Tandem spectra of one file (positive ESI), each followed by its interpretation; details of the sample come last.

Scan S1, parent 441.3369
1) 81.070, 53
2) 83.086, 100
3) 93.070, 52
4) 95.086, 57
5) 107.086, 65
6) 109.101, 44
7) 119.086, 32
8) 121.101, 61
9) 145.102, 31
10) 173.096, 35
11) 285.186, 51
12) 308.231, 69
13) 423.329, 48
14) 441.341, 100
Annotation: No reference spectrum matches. No formula scored well. Low-mass fragments fit 121.101 C9H13+, 107.086 C8H11+, 95.086 C7H11+, 83.086 C6H11+, 81.070 C6H9+. Retention 670 s.

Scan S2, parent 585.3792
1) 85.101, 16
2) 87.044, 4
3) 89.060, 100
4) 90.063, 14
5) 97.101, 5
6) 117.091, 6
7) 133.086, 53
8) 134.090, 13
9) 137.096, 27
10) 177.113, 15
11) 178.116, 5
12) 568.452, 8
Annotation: Fragments: 137.096 C9H13O+, 85.101 C6H13+. Ion formula probably C35H53O7+. Retention 679 s.

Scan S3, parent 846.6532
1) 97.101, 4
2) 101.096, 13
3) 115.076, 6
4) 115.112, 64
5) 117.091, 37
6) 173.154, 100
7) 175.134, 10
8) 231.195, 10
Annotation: Main product ions: 173.154 C10H21O2+, 117.091 C6H13O2+, 115.112 C7H15O+. C43H92NO14+; most likely C43H88O14 as [M+NH4]+. No structure assigned. Retention 687 s.
Chance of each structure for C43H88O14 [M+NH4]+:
  CCCCOCC(C)OCC(C)OCC(C)OCC(C)OCC(C)OCC(C)OCC(C)OCC(C)OCC(C)OCC(C)OCC(C)OCC(C)OCC(C)O (in silico): 17%
  CCCCOC(C)COC(C)COC(C)COC(C)COC(C)COC(C)COC(C)COC(C)COC(C)COC(C)COC(C)COC(C)COC(C)CO: 9%
  other: 74%

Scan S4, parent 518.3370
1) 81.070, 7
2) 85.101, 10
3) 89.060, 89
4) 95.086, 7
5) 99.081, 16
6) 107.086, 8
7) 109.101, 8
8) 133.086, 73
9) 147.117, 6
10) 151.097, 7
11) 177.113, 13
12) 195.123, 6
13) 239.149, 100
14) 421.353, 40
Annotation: [M+NH4]+ of C23H48O9S; a weak lead is CCCCCCCCCCCCCOCCOCCOCCOCCOCCOS(=O)(=O)O or something close to it. Likely class: Organic sulfuric acids and derivatives. Retention 688 s.
Chance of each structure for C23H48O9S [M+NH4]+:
  CCCCCCCCCCCCCOCCOCCOCCOCCOCCOS(=O)(=O)O: 57%
  other: 43%

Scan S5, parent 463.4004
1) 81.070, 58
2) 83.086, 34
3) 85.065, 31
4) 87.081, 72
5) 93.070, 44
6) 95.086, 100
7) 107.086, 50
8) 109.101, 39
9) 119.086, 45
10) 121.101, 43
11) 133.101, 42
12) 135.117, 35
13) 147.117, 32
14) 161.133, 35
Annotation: Ion formula probably C26H55O6+. This ion alone may not settle the call. Retention 689 s.

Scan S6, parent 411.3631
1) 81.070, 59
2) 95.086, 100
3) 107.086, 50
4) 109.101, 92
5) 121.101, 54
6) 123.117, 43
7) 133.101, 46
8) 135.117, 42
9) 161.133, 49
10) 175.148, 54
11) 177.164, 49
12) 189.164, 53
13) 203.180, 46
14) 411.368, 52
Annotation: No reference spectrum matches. Candidate ion formulas, none certain: C29H47O+ 0.89. Under C29H47O+: peaks explained: 109.101 C8H13+, 95.086 C7H11+, 81.070 C6H9+. Retention 700 s.

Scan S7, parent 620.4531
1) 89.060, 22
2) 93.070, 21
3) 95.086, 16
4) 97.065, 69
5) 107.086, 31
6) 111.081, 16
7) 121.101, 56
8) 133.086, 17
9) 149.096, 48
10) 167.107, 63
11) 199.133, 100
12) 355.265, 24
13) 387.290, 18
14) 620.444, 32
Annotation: Peaks explained: 199.133 C11H19O3+, 167.107 C10H15O2+, 97.065 C6H9O+. Ion formula probably C36H62NO7+. Retention 722 s.

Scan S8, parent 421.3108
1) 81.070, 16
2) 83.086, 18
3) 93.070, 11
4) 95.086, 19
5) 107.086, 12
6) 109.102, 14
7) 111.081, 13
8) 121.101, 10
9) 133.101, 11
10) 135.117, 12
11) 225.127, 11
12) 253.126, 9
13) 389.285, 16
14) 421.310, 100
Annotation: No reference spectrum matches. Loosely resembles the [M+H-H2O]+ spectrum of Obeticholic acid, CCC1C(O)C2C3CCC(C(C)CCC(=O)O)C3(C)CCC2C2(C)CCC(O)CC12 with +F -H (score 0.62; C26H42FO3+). Candidate ion formulas, none certain: C29H41O2+ 0.87. Under C29H41O2+: peaks explained: 389.285 C28H37O+, 95.086 C7H11+, 83.086 C6H11+, 81.070 C6H9+. Mass differences fit CH4O to 389.285. Retention 734 s.

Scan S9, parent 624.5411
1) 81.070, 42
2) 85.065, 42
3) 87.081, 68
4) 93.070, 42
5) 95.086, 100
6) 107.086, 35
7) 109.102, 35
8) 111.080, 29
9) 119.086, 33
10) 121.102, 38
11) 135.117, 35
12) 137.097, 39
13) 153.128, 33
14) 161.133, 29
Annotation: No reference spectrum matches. No formula scored well. Low-mass fragments fit 95.086 C7H11+, 93.070 C7H9+, 87.081 C5H11O+, 85.065 C5H9O+, 81.070 C6H9+. Retention 742 s.

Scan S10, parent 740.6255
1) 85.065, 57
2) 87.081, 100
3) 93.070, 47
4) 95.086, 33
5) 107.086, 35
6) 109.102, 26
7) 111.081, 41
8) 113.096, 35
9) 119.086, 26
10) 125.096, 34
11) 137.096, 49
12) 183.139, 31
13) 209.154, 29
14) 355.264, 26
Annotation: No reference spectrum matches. No formula scored well. Low-mass fragments fit 137.096 C9H13O+, 111.081 C7H11O+, 93.070 C7H9+, 87.081 C5H11O+, 85.065 C5H9O+. Retention 746 s.

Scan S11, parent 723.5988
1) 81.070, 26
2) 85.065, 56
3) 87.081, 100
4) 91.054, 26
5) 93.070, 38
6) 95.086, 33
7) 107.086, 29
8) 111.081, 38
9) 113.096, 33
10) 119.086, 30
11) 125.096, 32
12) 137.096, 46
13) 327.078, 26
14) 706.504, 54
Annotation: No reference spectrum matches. No formula scored well. Low-mass fragments fit 137.096 C9H13O+, 111.081 C7H11O+, 93.070 C7H9+, 87.081 C5H11O+, 85.065 C5H9O+. Retention 746 s.

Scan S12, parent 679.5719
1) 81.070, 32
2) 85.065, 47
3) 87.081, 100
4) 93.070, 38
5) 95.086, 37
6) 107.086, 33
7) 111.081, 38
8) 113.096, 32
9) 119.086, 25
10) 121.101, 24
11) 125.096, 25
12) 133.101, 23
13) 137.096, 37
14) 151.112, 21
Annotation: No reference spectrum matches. Candidate ion formulas, none certain: C38H79O9+ 0.38. Low-mass fragments fit 111.081 C7H11O+, 95.086 C7H11+, 93.070 C7H9+, 87.081 C5H11O+, 85.065 C5H9O+. Retention 775 s.

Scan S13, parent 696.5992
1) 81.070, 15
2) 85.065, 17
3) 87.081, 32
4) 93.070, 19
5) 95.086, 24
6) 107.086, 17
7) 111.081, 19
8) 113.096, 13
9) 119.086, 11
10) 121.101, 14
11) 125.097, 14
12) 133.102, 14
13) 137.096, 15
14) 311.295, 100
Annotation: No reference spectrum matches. No formula scored well. Low-mass fragments fit 111.081 C7H11O+, 107.086 C8H11+, 95.086 C7H11+, 93.070 C7H9+, 87.081 C5H11O+. Retention 778 s.

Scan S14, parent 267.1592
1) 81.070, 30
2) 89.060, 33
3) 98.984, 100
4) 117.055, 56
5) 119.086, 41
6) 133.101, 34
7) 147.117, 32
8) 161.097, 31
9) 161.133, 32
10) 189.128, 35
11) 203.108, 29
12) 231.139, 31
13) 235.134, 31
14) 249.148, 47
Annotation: Main product ions: 249.148 C15H21O3+, 189.128 C13H17O+, 119.086 C9H11+, 117.055 C5H9O3+. C15H23O4+; most likely C15H22O4 as [M+H]+. No structure assigned. Retention 800 s.

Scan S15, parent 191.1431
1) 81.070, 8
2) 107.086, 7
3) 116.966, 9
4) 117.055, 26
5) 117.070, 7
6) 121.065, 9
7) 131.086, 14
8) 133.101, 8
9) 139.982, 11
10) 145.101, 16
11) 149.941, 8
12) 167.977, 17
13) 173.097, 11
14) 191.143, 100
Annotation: Fragments: 145.101 C11H13+, 133.101 C10H13+, 131.086 C10H11+, 121.065 C8H9O+, 107.086 C8H11+, 81.070 C6H9+. Ion formula C13H19O+; adduct and structure open. Retention 817 s.

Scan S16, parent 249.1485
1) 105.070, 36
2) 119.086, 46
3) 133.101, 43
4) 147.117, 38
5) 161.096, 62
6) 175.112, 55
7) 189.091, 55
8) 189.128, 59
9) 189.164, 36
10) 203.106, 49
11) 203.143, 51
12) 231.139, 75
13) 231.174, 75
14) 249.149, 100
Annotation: Main product ions: 231.139 C15H19O2+, 161.096 C11H13O+. C15H21O3+; most likely C15H20O3 as [M+H]+. No structure assigned. Likely class: Prenol lipids. Retention 900 s.

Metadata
Source given for the study: environmental samples
Mass spectrometer: Q Exactive
Run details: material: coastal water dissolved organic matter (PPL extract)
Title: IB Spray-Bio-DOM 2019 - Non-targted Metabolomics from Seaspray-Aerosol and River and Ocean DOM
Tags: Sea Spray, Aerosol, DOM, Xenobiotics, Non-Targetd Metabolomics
